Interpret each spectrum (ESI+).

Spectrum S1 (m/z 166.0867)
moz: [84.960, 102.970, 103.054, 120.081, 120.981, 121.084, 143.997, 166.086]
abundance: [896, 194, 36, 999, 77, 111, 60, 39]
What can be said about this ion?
Likely Phenylalanine, NC(Cc1ccccc1)C(=O)O (C9H11NO2, [M+H]+). Much of the strong signal is not assigned to this ion. It comes off at 0.7 min.

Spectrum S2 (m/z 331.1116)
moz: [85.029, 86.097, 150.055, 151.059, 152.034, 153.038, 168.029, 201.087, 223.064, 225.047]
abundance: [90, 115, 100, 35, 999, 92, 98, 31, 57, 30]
annotation: ["C4H5O2+", "C5H12N+", "C8H8NO2+", null, "C7H6NO3+", null, "C7H6NO4+", null, null, null]
Identity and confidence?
Best ion formula, uncertain: C13H19N2O8+. Confidence 0.71. It comes off at 0.7 min.

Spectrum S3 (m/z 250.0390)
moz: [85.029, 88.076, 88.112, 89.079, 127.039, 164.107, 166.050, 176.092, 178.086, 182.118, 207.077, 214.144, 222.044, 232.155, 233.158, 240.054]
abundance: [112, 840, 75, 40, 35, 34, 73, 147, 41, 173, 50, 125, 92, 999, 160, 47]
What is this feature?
Likely calcium adduct ion: CaC10H12NO4+. A better scan would help confirm this. Confidence 0.74. It comes off at 0.6 min.

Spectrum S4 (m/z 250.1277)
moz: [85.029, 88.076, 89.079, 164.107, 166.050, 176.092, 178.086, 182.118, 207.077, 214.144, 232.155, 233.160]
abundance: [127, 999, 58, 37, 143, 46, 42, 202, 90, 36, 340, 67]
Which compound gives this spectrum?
Neutral losses: C6H10O5 to 88.076. Small ions: 88.076 C4H10NO+, 85.029 C4H5O2+. It comes off at 0.7 min.

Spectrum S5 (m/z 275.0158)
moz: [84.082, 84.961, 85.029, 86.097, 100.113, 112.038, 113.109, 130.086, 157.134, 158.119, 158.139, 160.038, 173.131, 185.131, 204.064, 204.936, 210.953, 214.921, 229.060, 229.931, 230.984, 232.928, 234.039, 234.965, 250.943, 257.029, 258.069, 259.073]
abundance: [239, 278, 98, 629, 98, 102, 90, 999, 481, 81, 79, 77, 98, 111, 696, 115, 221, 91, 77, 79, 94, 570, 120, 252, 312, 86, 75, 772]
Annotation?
Small ions: 85.029 C4H5O2+. It comes off at 0.7 min.

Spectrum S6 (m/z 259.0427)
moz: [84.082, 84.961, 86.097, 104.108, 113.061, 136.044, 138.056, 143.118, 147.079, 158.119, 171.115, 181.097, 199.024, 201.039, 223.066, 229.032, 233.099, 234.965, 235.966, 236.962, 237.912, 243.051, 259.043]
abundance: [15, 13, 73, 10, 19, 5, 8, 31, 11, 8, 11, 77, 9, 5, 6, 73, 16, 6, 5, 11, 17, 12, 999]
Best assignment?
Neutral losses: CH2O to 229.032. Small ions: 138.056 C7H8NO2+. It comes off at 0.7 min.

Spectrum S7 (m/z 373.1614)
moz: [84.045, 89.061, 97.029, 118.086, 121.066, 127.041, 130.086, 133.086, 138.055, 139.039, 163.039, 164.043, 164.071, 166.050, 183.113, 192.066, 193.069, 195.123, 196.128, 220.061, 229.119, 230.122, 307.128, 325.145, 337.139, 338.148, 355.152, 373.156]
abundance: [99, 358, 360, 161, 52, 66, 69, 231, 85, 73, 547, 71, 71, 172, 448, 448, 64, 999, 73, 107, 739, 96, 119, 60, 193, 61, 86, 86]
annotation: ["C4H6NO+", "C4H9O2+", "C5H5O2+", "C5H12NO2+", null, null, "C6H12NO2+", "C6H13O3+", "C7H8NO2+", "C7H7O3+", "C9H7O3+", null, "C9H10NO2+", "C8H8NO3+", "C9H15N2O2+", "C10H10NO3+", null, "C8H19O5+", null, null, "C10H17N2O4+", null, "C15H19N2O5+ (loss of CH6O3)", null, "C16H21N2O6+ (loss of 2 H2O)", null, "C16H23N2O7+ (loss of H2O)", null]
Annotation?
Best ion formula, uncertain: C16H25N2O8+. A better scan would help confirm this. Confidence 0.73. It comes off at 0.6 min.

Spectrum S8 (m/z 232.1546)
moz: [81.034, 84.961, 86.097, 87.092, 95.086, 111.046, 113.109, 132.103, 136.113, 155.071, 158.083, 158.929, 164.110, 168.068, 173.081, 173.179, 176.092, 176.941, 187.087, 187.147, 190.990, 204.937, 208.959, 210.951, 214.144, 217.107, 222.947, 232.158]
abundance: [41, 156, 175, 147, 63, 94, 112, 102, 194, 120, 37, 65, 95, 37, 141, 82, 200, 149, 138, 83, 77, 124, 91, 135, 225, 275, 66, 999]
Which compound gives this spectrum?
Neutral losses: H2O to 214.144, C4H8 to 176.092, C3H9N to 173.081, C6H10O4 to 86.097. Small ions: 95.086 C7H11+, 87.092 C4H11N2+, 86.097 C5H12N+. Possible markers: 86.097 (leucine or isoleucine immonium). It comes off at 0.6 min.

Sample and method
Organism or sample type: Zea mays
Acquired on: Q-Exactive
Preparation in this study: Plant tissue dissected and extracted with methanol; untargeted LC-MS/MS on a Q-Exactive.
Material: corn plant tissue
Extract: methanol
Treatment: untreated control
Data set: Corn-Bacillus Interaction V
Tags: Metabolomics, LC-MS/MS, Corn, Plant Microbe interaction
